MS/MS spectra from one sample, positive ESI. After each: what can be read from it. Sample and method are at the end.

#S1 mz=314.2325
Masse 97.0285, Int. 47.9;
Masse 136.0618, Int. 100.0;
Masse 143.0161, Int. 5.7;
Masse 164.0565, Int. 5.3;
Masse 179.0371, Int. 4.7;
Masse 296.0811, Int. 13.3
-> Ion formula probably C17H32NO4+. A better scan would help confirm this. Retention 162 s.

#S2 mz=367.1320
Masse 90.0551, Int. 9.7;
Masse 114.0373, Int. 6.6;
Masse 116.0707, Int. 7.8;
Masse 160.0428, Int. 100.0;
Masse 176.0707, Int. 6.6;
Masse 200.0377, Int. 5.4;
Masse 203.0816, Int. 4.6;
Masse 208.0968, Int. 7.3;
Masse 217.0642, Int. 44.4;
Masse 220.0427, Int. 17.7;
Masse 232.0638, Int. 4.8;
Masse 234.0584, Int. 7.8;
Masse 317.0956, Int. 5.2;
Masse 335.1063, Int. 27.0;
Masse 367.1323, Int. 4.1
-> Likely COC(=O)C(NC(=O)Cc1ccccc1)C1NC(C(=O)O)C(C)(C)S1 (C17H22N2O5S, [M+H]+). Retention 168 s.
Fragment ions: 367.1323 = C17H23N2O5S+ precursor; 335.1063 = C16H19N2O4S+ loss of CH4O; 317.0956 = C16H17N2O3S+ loss of CH6O2; 234.0584 = C12H12NO2S+; 232.0638 = C9H14NO4S+; 220.0427 = C11H10NO2S+; 208.0968 = C11H14NO3+; 203.0816 = C11H11N2O2+; 200.0377 = C8H10NO3S+; 176.0707 = C10H10NO2+; 160.0428 = C6H10NO2S+; 116.0707 = C5H10NO2+; 114.0373 = C5H8NS+; 90.0551 = C3H8NO2+
Structure candidates for C17H22N2O5S [M+H]+, most likely first: COC(=O)C(NC(=O)Cc1ccccc1)C1NC(C(=O)O)C(C)(C)S1 0.72; other 0.28

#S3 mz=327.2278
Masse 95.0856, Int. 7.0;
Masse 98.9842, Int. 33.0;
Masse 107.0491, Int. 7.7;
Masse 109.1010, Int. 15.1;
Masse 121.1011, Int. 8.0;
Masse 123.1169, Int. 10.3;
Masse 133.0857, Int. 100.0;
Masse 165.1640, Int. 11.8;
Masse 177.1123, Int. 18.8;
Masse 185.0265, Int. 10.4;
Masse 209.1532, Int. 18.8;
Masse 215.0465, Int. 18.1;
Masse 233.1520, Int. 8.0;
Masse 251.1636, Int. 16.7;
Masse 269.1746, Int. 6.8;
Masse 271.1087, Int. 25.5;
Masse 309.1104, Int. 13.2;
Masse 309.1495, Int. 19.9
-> Small ions: 165.1640 C12H21+, 123.1169 C9H15+, 121.1011 C9H13+, 109.1010 C8H13+, 95.0856 C7H11+. Retention 166 s.

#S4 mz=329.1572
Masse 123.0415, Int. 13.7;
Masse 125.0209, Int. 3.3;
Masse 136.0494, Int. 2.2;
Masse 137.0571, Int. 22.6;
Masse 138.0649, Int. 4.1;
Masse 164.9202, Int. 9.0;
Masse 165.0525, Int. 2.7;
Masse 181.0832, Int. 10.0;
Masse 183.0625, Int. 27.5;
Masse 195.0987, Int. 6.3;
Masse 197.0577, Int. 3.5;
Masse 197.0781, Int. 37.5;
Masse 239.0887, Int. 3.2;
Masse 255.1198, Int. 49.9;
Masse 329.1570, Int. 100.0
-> Ion formula probably C14H26NaO7+. A better scan would help confirm this. Retention 200 s.
Fragment ions: 329.1570 = C14H26NaO7+ precursor; 255.1198 = C11H20NaO5+ loss of C3H6O2; 239.0887 = C10H16NaO5+ loss of C4H10O2; 197.0781 = C8H14NaO4+; 195.0987 = C9H16NaO3+; 183.0625 = C7H12NaO4+; 181.0832 = C8H14NaO3+; 165.0525 = C7H10NaO3+; 137.0571 = C6H10NaO2+; 125.0209 = C4H6NaO3+; 123.0415 = C5H8NaO2+

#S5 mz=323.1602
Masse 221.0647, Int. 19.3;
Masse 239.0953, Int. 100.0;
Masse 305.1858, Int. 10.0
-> Tentative formulas, best first: C16H23N2O5+ 0.16. Retention 176 s.

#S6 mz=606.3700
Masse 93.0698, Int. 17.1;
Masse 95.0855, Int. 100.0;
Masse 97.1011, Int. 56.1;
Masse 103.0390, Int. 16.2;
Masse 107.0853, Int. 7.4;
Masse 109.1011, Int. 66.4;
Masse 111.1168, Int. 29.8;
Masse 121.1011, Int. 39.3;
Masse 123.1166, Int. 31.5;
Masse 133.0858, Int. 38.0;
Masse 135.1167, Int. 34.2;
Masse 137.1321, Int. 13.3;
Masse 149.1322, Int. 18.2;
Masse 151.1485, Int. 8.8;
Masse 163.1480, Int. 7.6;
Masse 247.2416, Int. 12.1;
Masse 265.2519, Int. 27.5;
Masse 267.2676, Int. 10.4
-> Small ions: 163.1480 C12H19+, 151.1485 C11H19+, 149.1322 C11H17+, 137.1321 C10H17+, 135.1167 C10H15+, 123.1166 C9H15+, 121.1011 C9H13+, 111.1168 C8H15+, 109.1011 C8H13+, 107.0853 C8H11+, 103.0390 C4H7O3+, 97.1011 C7H13+, 95.0855 C7H11+, 93.0698 C7H9+. Retention 174 s.

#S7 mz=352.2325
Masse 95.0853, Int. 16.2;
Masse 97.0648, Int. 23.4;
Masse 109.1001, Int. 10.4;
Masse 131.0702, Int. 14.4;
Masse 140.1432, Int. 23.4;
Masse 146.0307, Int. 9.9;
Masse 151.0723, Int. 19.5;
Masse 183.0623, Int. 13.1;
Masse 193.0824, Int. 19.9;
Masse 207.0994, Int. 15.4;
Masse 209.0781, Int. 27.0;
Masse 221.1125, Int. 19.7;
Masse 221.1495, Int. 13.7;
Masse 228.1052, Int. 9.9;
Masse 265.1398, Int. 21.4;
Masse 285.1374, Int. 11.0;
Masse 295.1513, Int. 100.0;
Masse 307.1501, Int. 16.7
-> Composition C16H34NO7+; not identified further. A better scan would help confirm this. Some main peaks are unassigned, so the spectrum may be mixed. Retention 253 s.

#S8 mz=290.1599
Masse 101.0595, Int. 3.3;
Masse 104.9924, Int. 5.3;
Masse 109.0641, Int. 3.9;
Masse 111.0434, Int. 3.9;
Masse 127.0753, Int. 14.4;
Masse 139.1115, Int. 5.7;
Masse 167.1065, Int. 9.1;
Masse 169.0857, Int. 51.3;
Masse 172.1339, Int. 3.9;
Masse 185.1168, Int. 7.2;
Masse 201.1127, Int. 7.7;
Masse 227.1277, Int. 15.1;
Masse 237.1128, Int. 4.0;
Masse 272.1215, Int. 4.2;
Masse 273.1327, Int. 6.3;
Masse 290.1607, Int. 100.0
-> Likely formula C13H20O6 ([M+NH4]+, ion C13H24NO6+). Retention 195 s.
Fragment ions: 290.1607 = C13H24NO6+ precursor; 273.1327 = C13H21O6+ loss of NH3; 237.1128 = C13H17O4+ loss of 2 H2O + NH3; 227.1277 = C12H19O4+ loss of CH5NO2; 201.1127 = C10H17O4+ loss of C3H7NO2; 185.1168 = C10H17O3+; 172.1339 = C9H18NO2+; 169.0857 = C9H13O3+; 167.1065 = C10H15O2+; 139.1115 = C9H15O+; 127.0753 = C7H11O2+; 111.0434 = C6H7O2+; 109.0641 = C7H9O+; 101.0595 = C5H9O2+
Structure candidates for C13H20O6 [M+NH4]+, most likely first: 6,8-dioxotridecanedioic acid, O=C(O)CCCCC(=O)CC(=O)CCCCC(=O)O 0.05; CCC1CC(=O)OC(C)CC(=O)OC(C)CC(=O)O1 0.03; CC(C)(CC(=O)CC(=O)CC(C)(C)C(=O)O)C(=O)O (in silico) 0.03; other 0.89

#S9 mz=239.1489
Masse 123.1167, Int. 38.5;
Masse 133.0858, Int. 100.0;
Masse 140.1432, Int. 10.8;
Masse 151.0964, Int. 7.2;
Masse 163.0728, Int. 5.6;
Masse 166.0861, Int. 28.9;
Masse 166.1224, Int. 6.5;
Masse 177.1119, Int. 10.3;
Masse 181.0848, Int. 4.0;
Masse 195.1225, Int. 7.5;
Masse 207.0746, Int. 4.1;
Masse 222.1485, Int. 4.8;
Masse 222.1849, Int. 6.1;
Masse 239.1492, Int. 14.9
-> Likely pentaethylene glycol, OCCOCCOCCOCCOCCO (C10H22O6, [M+H]+). Class: Organooxygen compounds. Retention 233 s.
Fragment ions: 239.1492 = C10H23O6+ precursor; 195.1225 = C8H19O5+ loss of C2H4O; 177.1119 = C8H17O4+ loss of C2H6O2; 151.0964 = C6H15O4+ loss of C4H8O2; 133.0858 = C6H13O3+; 123.1167 = C9H15+
Structure candidates for C10H22O6 [M+H]+, most likely first: pentaethylene glycol, OCCOCCOCCOCCOCCO 0.76; other 0.24

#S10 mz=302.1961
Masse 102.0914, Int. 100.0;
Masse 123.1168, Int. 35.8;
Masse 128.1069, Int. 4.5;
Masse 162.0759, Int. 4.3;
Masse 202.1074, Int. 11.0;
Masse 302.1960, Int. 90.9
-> [M+H]+ of C15H27NO5; a weak lead is CC1(C)CC(OC(=O)CCC(=O)O)CC(C)(C)N1CCO or something close to it. Retention 170 s.
Fragment ions: 302.1960 = C15H28NO5+ precursor; 202.1074 = C9H16NO4+; 162.0759 = C6H12NO4+; 128.1069 = C7H14NO+; 123.1168 = C9H15+; 102.0914 = C5H12NO+
Structure candidates for C15H27NO5 [M+H]+, most likely first: CC1(C)CC(O)CC(C)(C)N1CCOC(=O)CCC(=O)O 0.30; CC1(C)CC(OC(=O)CCC(=O)O)CC(C)(C)N1CCO 0.30; other 0.40

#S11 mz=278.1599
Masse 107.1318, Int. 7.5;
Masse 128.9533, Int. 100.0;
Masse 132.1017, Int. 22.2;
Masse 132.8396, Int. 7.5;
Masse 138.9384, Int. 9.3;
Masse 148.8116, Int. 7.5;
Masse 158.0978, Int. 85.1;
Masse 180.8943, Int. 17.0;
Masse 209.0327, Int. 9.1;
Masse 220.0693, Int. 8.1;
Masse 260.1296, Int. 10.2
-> Ion formula probably C12H24NO6+. Another ion of the same compound would help confirm this. Retention 202 s.

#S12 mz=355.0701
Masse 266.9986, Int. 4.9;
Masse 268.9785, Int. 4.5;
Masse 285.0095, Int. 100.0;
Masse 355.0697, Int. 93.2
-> Likely siloxane background ion. Retention 216 s.

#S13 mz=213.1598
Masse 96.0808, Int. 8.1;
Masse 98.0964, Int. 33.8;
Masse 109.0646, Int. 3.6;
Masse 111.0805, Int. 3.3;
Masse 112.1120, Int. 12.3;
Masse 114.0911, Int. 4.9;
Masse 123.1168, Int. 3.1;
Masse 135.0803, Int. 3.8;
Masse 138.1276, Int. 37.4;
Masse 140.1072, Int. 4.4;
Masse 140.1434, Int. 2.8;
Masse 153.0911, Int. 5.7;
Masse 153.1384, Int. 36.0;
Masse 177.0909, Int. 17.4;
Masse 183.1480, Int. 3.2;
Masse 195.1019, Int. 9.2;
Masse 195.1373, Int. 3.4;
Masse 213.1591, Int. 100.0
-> Ion formula probably C11H21N2O2+. Retention 238 s.
Fragment ions: 213.1591 = C11H21N2O2+ precursor; 183.1480 = C10H19N2O+ loss of CH2O; 153.1384 = C9H17N2+ loss of C2H4O2; 153.0911 = C9H13O2+ loss of C2H8N2; 140.1434 = C9H18N+ loss of C2H3NO2; 140.1072 = C8H14NO+ loss of C3H7NO; 138.1276 = C9H16N+ loss of C2H5NO2; 135.0803 = C9H11O+ loss of C2H10N2O; 123.1168 = C9H15+ loss of C2H6N2O2; 114.0911 = C6H12NO+ loss of C5H9NO; 112.1120 = C7H14N+; 111.0805 = C7H11O+; 109.0646 = C7H9O+; 98.0964 = C6H12N+; 96.0808 = C6H10N+

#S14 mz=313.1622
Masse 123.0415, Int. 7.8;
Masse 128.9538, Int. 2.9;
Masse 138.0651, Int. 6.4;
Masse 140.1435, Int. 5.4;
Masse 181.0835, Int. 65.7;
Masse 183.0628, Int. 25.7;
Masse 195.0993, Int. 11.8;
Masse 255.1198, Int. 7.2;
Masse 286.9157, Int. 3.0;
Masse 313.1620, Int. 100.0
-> Likely formula C14H26O6 ([M+Na]+, ion C14H26NaO6+). Retention 204 s.
Fragment ions: 313.1620 = C14H26NaO6+ precursor; 255.1198 = C11H20NaO5+ loss of C3H6O; 195.0993 = C9H16NaO3+; 183.0628 = C7H12NaO4+; 181.0835 = C8H14NaO3+; 123.0415 = C5H8NaO2+

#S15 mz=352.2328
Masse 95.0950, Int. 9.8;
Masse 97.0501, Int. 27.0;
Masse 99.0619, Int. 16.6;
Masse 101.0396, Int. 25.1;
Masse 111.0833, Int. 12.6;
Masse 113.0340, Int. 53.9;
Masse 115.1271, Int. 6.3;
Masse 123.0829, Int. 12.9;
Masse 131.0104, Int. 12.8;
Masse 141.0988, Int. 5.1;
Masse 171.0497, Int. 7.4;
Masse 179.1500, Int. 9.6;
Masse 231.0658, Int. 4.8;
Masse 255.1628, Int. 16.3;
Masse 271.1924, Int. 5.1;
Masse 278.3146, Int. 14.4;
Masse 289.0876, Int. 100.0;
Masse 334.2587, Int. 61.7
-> Composition C16H34NO7+; not identified further. A better scan would help confirm this. Some main peaks are unassigned, so the spectrum may be mixed. Retention 261 s.

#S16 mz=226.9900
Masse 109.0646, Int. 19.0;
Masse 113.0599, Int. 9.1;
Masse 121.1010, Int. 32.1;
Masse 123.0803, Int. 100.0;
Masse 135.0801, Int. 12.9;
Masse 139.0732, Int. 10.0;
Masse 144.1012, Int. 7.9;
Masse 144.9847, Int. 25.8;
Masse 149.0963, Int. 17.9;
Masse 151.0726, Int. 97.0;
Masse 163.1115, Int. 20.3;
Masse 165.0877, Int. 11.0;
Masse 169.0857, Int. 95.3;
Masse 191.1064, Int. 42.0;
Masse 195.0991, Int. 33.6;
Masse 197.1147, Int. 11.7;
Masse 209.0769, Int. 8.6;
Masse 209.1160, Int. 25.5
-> Unknown. Retention 201 s.

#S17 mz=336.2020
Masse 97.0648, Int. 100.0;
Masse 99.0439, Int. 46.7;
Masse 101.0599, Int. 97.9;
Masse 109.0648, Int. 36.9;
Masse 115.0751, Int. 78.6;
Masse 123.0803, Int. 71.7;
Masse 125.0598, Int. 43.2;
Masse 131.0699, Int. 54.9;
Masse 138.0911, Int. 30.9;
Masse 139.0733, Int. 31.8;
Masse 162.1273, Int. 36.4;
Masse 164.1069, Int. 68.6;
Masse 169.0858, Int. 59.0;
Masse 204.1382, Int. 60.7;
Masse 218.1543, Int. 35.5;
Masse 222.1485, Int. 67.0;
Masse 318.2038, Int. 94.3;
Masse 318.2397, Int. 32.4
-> Ion formula probably C15H30NO7+. Another ion of the same compound would help confirm this. Retention 193 s.
Fragment ions: 222.1485 = C13H20NO2+; 218.1543 = C14H20NO+; 204.1382 = C13H18NO+; 169.0858 = C9H13O3+; 164.1069 = C10H14NO+; 162.1273 = C11H16N+; 138.0911 = C8H12NO+; 131.0699 = C6H11O3+; 125.0598 = C7H9O2+; 123.0803 = C8H11O+; 115.0751 = C6H11O2+; 109.0648 = C7H9O+; 101.0599 = C5H9O2+; 99.0439 = C5H7O2+; 97.0648 = C6H9O+

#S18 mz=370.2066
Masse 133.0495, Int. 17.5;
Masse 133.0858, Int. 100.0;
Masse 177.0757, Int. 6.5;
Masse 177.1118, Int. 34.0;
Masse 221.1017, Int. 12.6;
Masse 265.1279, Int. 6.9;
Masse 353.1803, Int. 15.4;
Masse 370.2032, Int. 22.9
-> Neutral losses: NH3 to 353.1803. Tentative formulas, best first: C15H32NO9+ 0.76. The first would be C15H28O9 as [M+NH4]+. If C15H32NO9+: main product ions: 353.1803 C15H29O9+, 265.1279 C11H21O7+, 221.1017 C9H17O6+, 177.1118 C8H17O4+, 177.0757 C7H13O5+, 133.0858 C6H13O3+, 133.0495 C5H9O4+. Retention 252 s.

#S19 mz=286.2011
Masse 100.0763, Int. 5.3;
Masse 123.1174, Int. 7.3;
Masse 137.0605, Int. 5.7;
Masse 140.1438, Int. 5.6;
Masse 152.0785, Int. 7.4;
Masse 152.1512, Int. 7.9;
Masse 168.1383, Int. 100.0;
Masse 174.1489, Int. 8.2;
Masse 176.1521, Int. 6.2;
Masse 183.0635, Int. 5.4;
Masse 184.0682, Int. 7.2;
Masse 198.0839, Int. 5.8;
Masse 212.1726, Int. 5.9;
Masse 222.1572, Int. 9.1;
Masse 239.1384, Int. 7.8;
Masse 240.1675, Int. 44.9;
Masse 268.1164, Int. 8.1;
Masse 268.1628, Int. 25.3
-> Ion formula probably C15H28NO4+. A better scan would help confirm this. Retention 163 s.
Fragment ions: 174.1489 = C9H20NO2+; 168.1383 = C10H18NO+; 140.1438 = C9H18N+; 137.0605 = C8H9O2+; 123.1174 = C9H15+; 100.0763 = C5H10NO+

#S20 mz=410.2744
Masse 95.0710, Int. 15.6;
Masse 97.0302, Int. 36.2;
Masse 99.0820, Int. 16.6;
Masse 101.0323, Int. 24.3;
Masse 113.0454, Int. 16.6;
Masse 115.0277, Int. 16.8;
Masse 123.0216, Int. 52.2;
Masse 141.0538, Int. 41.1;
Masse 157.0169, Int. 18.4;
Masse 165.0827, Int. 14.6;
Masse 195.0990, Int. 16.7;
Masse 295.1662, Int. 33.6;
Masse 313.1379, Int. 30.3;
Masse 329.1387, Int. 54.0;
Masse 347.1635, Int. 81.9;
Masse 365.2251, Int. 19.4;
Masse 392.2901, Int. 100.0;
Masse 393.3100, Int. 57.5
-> Ion formula probably C19H40NO8+. A better scan would help confirm this. Some main peaks are unassigned, so the spectrum may be mixed. Retention 246 s.

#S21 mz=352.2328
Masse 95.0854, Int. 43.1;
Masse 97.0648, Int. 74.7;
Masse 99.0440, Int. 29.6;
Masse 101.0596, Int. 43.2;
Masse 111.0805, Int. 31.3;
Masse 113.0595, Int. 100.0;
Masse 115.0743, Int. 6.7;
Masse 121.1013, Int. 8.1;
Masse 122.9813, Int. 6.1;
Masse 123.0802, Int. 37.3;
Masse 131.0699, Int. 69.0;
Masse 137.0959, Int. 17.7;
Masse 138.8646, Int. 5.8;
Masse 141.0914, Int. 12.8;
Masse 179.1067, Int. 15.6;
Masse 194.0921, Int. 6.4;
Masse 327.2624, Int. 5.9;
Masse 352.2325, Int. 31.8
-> Likely formula C16H30O7 ([M+NH4]+, ion C16H34NO7+). Retention 260 s.
Fragment ions: 352.2325 = C16H34NO7+ precursor; 179.1067 = C11H15O2+; 141.0914 = C8H13O2+; 137.0959 = C9H13O+; 131.0699 = C6H11O3+; 123.0802 = C8H11O+; 121.1013 = C9H13+; 115.0743 = C6H11O2+; 113.0595 = C6H9O2+; 111.0805 = C7H11O+; 101.0596 = C5H9O2+; 99.0440 = C5H7O2+; 97.0648 = C6H9O+; 95.0854 = C7H11+

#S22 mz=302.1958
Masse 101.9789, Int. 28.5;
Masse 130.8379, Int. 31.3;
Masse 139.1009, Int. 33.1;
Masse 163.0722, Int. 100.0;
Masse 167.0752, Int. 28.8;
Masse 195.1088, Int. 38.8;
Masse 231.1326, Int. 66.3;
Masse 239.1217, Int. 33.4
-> Ion formula probably C15H28NO5+. A better scan would help confirm this. Some main peaks are unassigned, so the spectrum may be mixed. Retention 251 s.

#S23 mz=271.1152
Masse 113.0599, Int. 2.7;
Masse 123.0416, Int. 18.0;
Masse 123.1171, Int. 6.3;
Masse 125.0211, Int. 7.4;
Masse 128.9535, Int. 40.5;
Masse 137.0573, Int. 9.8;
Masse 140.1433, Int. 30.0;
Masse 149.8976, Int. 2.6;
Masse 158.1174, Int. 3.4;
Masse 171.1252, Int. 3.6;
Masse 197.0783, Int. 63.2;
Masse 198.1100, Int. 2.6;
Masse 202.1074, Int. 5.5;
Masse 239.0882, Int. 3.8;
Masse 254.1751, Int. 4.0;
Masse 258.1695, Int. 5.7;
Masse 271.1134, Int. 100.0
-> Unassigned. Retention 203 s.

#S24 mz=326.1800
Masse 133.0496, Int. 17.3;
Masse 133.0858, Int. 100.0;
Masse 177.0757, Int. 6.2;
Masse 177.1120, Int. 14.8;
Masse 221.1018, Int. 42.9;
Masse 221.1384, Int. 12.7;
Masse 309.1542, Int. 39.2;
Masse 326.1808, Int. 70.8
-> [M+NH4]+ of C13H24O8; best candidate, uncertain: 1,3,6,9,12,15,18-heptaoxacycloicosan-2-one, O=C1OCCOCCOCCOCCOCCOCCO1. Retention 247 s.
Fragment ions: 326.1808 = C13H28NO8+ precursor; 309.1542 = C13H25O8+ loss of NH3; 221.1384 = C10H21O5+; 221.1018 = C9H17O6+; 177.1120 = C8H17O4+; 177.0757 = C7H13O5+; 133.0858 = C6H13O3+; 133.0496 = C5H9O4+
Structure candidates for C13H24O8 [M+NH4]+, most likely first: 1,3,6,9,12,15,18-heptaoxacycloicosan-2-one, O=C1OCCOCCOCCOCCOCCOCCO1 0.70; 1,4,7,10,13,16-hexaoxacyclooctadecane-2-carboxylic acid, O=C(O)C1COCCOCCOCCOCCOCCO1 0.05; other 0.25

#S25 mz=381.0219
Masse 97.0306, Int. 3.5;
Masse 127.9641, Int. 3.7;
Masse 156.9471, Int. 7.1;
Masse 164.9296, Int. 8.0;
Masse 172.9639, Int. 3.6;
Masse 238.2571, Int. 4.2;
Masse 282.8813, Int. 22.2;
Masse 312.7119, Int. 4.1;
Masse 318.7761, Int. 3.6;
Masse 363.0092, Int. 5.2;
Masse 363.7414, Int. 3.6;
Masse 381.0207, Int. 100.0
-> Likely inorganic or metal-containing ion. Retention 218 s.

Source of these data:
Organism: Homo sapiens
Instrument: LTQ Orbitrap Velos
Sample: method: lipidomics LC-MS/MS positive mode, HSS T3 column, LTQ Orbitrap Velos; material: primary human airway epithelial cells; time: 0 h; treatment: icMERS-CoV infection
Dataset: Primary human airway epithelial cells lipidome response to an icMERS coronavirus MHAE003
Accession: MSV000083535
